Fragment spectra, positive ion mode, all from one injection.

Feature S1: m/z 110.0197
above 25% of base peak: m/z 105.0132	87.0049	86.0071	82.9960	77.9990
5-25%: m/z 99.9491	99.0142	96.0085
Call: Probably not a sample metabolite as such: magnesium adduct ion, MgC2H7O2Na+. Retention time: 5.1 min.

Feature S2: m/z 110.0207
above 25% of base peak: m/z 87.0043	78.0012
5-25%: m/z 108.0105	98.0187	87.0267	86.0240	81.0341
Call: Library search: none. Formula: undetermined. Retention time: 5.2 min.

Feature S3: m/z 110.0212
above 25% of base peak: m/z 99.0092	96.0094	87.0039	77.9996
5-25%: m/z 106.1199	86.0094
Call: Probably not a sample metabolite as such: magnesium adduct ion, MgC2H7O2Na+. Retention time: 5.3 min.

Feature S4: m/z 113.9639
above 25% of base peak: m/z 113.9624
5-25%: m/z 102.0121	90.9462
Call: Probably not a sample metabolite as such: iron adduct ion, FeC2H4NO+. This scan alone may not settle the call. Retention time: 5.3 min.

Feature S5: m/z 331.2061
above 25% of base peak: m/z 331.2053 [C16H31N2O3S+ (precursor)]
5-25%: m/z 315.1845	314.1796 [C16H28NO3S+ loss of NH3]	286.1856 [C15H28NO2S+ loss of CH3NO]	268.1731 [C15H26NOS+ loss of CH5NO2]	210.1842 [C13H24NO+ loss of C3H7NO2S]
below 5%: m/z 329.1472	307.2070	287.1844	285.2060	269.1773	251.1458 [C15H23OS+ loss of CH8N2O2]	240.1807	228.8952	224.1535	208.1704 [C13H22NO+ loss of C3H9NO2S]	204.9316	192.1808	149.0594 [C9H9O2+ loss of C7H22N2OS]	132.1007 [C6H14NO2+ loss of C10H17NOS]	132.0115 [C4H6NO2S+ loss of C12H25NO]	122.0279 [C3H8NO2S+]
Call: Best ion formula, uncertain: C16H31N2O3S+. This scan alone may not settle the call. Retention time: 5.3 min.

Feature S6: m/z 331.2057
above 25% of base peak: m/z 331.2055 [C16H31N2O3S+ (precursor)]	210.1855 [C13H24NO+ loss of C3H7NO2S]
5-25%: m/z 314.1763 [C16H28NO3S+ loss of NH3]	286.1840 [C15H28NO2S+ loss of CH3NO]	268.1732 [C15H26NOS+ loss of CH5NO2]
below 5%: m/z 329.1518	307.2133	270.1668	269.1826	268.1282	252.1472	251.1440 [C10H23N2O3S+ loss of C6H8]	242.1624	240.1781 [C14H26NS+ loss of C2H5NO3]	227.2084	223.1480 [C9H23N2O2S+ loss of C7H8O]	223.1170	211.1896	151.0525 [C4H11N2O2S+ loss of C12H20O]	137.0055 [C7H5OS+ loss of C9H26N2O2]	116.0566	109.1028
Call: Best ion formula, uncertain: C16H31N2O3S+. This scan alone may not settle the call. Retention time: 5.3 min.

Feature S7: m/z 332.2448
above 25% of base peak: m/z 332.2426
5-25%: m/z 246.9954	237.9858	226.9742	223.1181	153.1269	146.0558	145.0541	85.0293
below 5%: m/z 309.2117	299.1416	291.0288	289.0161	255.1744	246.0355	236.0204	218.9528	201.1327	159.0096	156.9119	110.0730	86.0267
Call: Ion formula C17H34NO5+; adduct and structure open. This scan alone may not settle the call. Retention time: 5.5 min.

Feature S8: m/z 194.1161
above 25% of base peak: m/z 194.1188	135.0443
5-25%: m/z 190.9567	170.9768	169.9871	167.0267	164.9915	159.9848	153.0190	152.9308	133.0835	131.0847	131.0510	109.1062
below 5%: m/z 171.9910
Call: Best ion formula, uncertain: C11H16NO2+. This scan alone may not settle the call. Retention time: 5.6 min.

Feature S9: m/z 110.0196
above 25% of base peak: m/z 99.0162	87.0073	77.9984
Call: Probably not a sample metabolite as such: magnesium adduct ion, MgC2H7O2Na+. This scan alone may not settle the call. Retention time: 5.6 min.

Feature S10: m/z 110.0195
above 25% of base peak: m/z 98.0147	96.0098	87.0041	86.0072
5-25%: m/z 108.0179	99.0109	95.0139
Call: Probably not a sample metabolite as such: magnesium adduct ion, MgC2H7O2Na+. This scan alone may not settle the call. Retention time: 5.8 min.

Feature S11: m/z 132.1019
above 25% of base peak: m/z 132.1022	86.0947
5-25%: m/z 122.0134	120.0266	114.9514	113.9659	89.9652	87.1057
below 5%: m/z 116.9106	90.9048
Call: Ion formula C6H14NO2+; adduct and structure open. This scan alone may not settle the call. Retention time: 5.9 min.

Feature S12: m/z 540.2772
above 25% of base peak: m/z 507.5036	308.0954 [C15H18NO4S+]	234.1948 [C14H24N3+]	233.1896 [C16H25O+]
5-25%: m/z 540.2722 [C26H42N3O7S+ (precursor)]	519.2390	498.4888	457.5196	344.9287	317.0863	309.0937 [C13H15N3O6+•]	290.9305	245.0594	227.9553	217.1582 [C15H21O+]	209.0464	189.1313 [C10H21OS+]	186.0341	179.0456 [C8H7N2O3+]	130.0498 [C5H8NO3+]	129.1009	86.0917
Call: Ion C26H42N3O7S+, likely [M+H]+ of C26H41N3O7S; structure open. Likely class: Carboxylic acids and derivatives. This scan alone may not settle the call. Retention time: 6.3 min.

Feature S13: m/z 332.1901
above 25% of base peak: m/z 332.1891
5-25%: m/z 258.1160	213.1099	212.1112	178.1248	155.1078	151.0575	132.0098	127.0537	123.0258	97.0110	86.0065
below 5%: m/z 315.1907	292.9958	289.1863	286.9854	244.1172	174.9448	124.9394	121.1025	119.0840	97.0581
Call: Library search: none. Formula: undetermined. Neutral losses: HNCO to 289.1863. Retention time: 6.3 min.

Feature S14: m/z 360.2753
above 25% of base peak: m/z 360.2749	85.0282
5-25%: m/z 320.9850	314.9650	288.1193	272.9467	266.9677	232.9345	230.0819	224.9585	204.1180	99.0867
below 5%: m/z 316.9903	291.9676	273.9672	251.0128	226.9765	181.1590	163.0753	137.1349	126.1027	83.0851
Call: Ion formula C19H38NO5+; adduct and structure open. This scan alone may not settle the call. Retention time: 6.4 min.

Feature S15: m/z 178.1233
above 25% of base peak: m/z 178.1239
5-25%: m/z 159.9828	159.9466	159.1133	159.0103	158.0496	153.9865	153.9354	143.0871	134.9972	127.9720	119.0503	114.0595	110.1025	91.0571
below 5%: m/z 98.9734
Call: Best ion formula, uncertain: C11H16NO+. This scan alone may not settle the call. Retention time: 6.5 min.

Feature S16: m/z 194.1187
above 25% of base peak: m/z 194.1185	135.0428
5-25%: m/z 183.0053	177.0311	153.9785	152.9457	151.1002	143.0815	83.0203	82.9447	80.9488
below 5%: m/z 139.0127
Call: Ion formula C11H16NO2+; adduct and structure open. This scan alone may not settle the call. Retention time: 6.7 min.

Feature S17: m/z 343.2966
above 25% of base peak: m/z 240.2314 [C15H30NO+ loss of C4H9NO2]
5-25%: m/z 343.2924 [C19H39N2O3+ (precursor)]	241.2416
below 5%: m/z 311.9965	311.1273	301.0278	297.9232	284.8774	279.0202	213.0285	193.0199	163.0692	144.1062	140.9024
Call: Best ion formula, uncertain: C19H39N2O3+. Retention time: 6.8 min.

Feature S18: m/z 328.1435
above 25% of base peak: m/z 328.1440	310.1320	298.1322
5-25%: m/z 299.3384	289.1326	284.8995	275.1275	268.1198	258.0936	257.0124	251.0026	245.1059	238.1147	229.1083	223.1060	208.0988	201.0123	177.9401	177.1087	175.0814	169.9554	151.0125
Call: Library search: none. Formula: undetermined. Neutral losses: H2O to 310.1320, CH2O to 298.1322. Retention time: 6.8 min.

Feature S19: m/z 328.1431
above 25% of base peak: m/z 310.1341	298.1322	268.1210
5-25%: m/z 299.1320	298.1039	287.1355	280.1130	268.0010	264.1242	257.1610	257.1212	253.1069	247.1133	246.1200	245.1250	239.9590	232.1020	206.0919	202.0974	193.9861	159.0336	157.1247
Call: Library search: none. Candidate ion formulas, none certain: C21H18N3O+, score 0.53. The first would be C21H17N3O as [M+H]+. Under C21H18N3O+: peaks explained: 310.1341 C21H16N3+, 298.1322 C20H16N3+, 247.1133 C18H15O+, 202.0974 C11H12N3O+. Neutral losses: H2O to 310.1341, CH2O to 298.1322. Retention time: 6.8 min.

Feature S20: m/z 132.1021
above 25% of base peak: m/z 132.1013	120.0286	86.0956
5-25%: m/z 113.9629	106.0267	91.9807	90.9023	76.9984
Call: Ion formula C6H14NO2+; adduct and structure open. This scan alone may not settle the call. Retention time: 7.0 min.

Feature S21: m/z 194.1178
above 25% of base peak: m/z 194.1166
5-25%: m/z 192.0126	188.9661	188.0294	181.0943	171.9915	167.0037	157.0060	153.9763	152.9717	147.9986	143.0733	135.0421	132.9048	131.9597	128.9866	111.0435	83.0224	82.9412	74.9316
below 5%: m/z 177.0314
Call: Best ion formula, uncertain: C11H16NO2+. This scan alone may not settle the call. Retention time: 7.2 min.

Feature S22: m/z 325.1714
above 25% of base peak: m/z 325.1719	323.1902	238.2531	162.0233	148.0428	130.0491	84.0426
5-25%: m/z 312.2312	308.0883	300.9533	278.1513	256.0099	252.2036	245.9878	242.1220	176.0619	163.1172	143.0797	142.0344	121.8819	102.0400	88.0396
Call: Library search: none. Formula: undetermined. Retention time: 7.3 min.

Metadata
Organism or sample type: Mus musculus
Instrument: maXis
This injection: health: autism spectrum disorder model
Title: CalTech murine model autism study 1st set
